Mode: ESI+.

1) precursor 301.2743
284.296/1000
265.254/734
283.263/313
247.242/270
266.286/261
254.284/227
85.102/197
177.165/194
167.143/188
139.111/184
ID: Ion formula C18H37O3+; adduct and structure open. A better scan would help confirm this. Much of the strong signal is not assigned to this ion. RT = 6.5 min

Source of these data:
Source: Homo sapiens
Mass spectrometer: maXis
Study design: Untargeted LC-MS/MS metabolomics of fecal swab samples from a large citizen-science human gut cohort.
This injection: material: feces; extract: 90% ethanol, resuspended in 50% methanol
Title: AmericanGut3K dataset
Keywords: Fecal
